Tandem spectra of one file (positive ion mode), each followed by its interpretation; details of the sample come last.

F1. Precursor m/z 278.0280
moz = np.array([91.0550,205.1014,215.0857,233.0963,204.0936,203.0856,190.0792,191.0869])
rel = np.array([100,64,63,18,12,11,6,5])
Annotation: Composition C11H13NNaO2S2+; not identified further. Another ion of the same compound would help confirm this. Much of the strong signal is not assigned to this ion. RT 9.2 min.

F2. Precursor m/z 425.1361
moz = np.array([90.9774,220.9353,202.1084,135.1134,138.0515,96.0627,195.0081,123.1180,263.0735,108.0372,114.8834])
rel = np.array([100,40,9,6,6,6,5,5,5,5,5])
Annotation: Best ion formula, uncertain: C22H26KO6+. Another ion of the same compound would help confirm this. Much of the strong signal is not assigned to this ion. RT 9.5 min.

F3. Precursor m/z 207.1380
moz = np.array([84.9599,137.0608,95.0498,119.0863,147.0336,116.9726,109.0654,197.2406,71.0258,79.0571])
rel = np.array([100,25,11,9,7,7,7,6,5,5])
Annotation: Best ion formula, uncertain: C13H19O2+. Much of the strong signal is not assigned to this ion. RT 9.4 min.

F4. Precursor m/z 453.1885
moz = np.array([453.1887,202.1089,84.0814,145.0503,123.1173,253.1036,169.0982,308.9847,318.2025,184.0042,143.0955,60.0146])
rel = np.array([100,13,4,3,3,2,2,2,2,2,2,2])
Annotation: Fragments with one fitting formula: 145.0503 C6H9O4+, 123.1173 C9H15+, 84.0814 C5H10N+. Often a marker: 84.0814 (lysine or pipecolate immonium); isomers are possible. RT 9.0 min.

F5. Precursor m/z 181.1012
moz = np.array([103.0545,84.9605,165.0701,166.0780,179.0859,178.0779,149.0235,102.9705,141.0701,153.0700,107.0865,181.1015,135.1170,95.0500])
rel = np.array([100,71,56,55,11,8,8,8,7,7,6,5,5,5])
annotation = ["C8H7+","","C13H9+","C13H10+•","","","","","C11H9+","C12H9+","","C14H13+ precursor","",""]
Annotation: Best ion formula, uncertain: C14H13+. (p = 0.53). RT 9.2 min.

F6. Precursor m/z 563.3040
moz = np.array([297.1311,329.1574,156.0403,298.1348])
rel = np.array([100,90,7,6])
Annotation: Not annotated. RT 9.1 min.

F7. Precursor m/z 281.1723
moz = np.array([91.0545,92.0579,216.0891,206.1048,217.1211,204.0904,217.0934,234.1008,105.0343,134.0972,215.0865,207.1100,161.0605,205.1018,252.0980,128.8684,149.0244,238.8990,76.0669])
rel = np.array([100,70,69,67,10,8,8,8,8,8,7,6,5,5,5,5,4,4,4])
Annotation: No confident match or formula. RT 9.2 min.

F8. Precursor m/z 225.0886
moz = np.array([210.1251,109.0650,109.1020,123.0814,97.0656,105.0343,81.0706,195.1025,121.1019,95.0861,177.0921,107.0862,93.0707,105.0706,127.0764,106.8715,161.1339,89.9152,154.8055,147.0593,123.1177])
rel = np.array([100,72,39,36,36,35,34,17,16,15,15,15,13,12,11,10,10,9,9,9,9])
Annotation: Fragments with one fitting formula: 121.1019 C9H13+, 109.0650 C7H9O+, 107.0862 C8H11+, 105.0706 C8H9+, 97.0656 C6H9O+, 95.0861 C7H11+, 81.0706 C6H9+. RT 9.4 min.

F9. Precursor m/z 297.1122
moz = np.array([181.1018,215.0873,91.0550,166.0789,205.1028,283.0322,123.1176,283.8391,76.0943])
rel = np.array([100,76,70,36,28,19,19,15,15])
annotation = ["C14H13+","","C7H7+","C13H10+•","","","","",""]
Annotation: Best ion formula, uncertain: C18H17O4+. (p = 0.86). RT 9.2 min.

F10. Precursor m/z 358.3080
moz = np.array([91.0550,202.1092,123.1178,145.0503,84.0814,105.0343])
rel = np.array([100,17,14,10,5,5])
annotation = ["C7H7+","","C9H15+","","C5H10N+",""]
Annotation: Tentatively the lipid FA 22:2 amide (C22H41NO, [M+Na]+). Another ion of the same compound would help confirm this. (p = 0.54). RT 8.9 min.

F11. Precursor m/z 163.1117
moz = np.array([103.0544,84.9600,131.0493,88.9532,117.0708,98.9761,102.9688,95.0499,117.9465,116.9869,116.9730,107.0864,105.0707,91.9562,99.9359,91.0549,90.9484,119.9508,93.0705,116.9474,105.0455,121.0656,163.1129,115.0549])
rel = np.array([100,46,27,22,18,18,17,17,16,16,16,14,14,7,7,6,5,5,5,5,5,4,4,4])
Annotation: Likely formula C11H14O ([M+H]+, ion C11H15O+). Much of the strong signal is not assigned to this ion. RT 8.9 min.

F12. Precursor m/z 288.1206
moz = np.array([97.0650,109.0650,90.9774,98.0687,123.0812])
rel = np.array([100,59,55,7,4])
annotation = ["C6H9O+","C7H9O+","","","C8H11O+"]
Annotation: Likely formula C14H19NO4 ([M+Na]+, ion C14H19NNaO4+). (p = 0.72). RT 9.5 min.

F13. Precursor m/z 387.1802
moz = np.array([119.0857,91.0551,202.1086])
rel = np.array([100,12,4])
annotation = ["C9H11+","C7H7+",""]
Annotation: [M+H]+ of C22H26O6; a weak lead is Tofogliflozin, CCc1ccc(Cc2ccc3c(c2)C2(OC3)OC(CO)C(O)C(O)C2O)cc1 or something close to it. Class: Isocoumarans. (p = 0.65). RT 9.5 min.
Candidates for C22H26O6 [M+H]+, with the chance of each: 0.43 Tofogliflozin, CCc1ccc(Cc2ccc3c(c2)C2(OC3)OC(CO)C(O)C(O)C2O)cc1; 0.57 none of these

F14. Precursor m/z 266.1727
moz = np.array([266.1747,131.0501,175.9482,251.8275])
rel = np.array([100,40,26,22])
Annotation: Composition C13H25NNaO3+; not identified further. Another ion of the same compound would help confirm this. RT 9.2 min.

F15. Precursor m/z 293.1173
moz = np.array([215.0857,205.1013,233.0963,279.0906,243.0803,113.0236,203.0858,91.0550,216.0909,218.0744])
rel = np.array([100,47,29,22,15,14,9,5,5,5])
annotation = ["C17H11+","C16H13+","C17H13O+","","C18H11O+","C5H5O3+","C16H11+","C7H7+","",""]
Annotation: Likely formula C19H16O3 ([M+H]+, ion C19H17O3+). (p = 0.72). RT 9.2 min.
Candidates, with the chance of each: 0.04 COC(=O)C1(C)CC12c1ccccc1C(=O)c1ccccc12 as [M+H]+; 0.03 3-methoxycarbonyl-2,4-diphenylcyclobutane-1-carboxylic acid, COC(=O)C1C(c2ccccc2)C(C(=O)O)C1c1ccccc1 as [M+H-H2O]+; 0.03 4-methoxy-2,5-diphenylbenzene-1,3-diol, COc1c(-c2ccccc2)cc(O)c(-c2ccccc2)c1O as [M+H]+; 0.90 none of these

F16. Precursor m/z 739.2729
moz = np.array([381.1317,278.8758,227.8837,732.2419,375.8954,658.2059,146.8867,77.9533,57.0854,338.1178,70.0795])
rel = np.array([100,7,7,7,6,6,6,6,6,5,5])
annotation = ["C20H22NaO6+","","","","","","","","","",""]
Annotation: Best ion formula, uncertain: C40H44NaO12+. (p = 0.70). RT 8.9 min.

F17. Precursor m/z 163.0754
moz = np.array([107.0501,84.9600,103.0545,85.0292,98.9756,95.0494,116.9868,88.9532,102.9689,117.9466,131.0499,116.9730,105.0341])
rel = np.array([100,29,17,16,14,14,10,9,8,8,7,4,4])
annotation = ["C7H7O+","","C8H7+","C4H5O2+","","C6H7O+","","","","","C9H7O+","","C7H5O+"]
Annotation: Likely formula C10H10O2 ([M+H]+, ion C10H11O2+). (p = 0.83). RT 9.5 min.

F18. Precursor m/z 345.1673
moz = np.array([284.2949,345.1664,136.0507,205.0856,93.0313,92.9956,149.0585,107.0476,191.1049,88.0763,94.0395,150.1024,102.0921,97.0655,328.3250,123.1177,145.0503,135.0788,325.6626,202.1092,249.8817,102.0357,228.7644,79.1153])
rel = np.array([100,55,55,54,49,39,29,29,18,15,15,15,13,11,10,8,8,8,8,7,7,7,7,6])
annotation = ["","C18H26NaO5+ precursor","","C12H13O3+","C4H6NaO+","C3H2NaO2+","C7H10NaO2+","C5H8NaO+","C10H16NaO2+","","","","","C6H9O+","","C9H15+","C6H9O4+","C7H12NaO+","","","","","",""]
Annotation: Best ion formula, uncertain: C18H26NaO5+. Another ion of the same compound would help confirm this. (p = 0.55). RT 9.6 min.

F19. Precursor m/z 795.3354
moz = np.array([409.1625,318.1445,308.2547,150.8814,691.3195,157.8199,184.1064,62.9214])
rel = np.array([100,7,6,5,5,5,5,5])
annotation = ["C22H26NaO6+","","","","","","",""]
Annotation: [2M+Na]+ of C22H26O6; a weak lead is Tofogliflozin, CCc1ccc(Cc2ccc3c(c2)C2(OC3)OC(CO)C(O)C(O)C2O)cc1 or something close to it. Class: Isocoumarans. Another ion of the same compound would help confirm this. (p = 0.60). RT 9.4 min.

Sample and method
Instrument: Thermo Fusion
Run type: standard
Material: metabolite standards
Dataset: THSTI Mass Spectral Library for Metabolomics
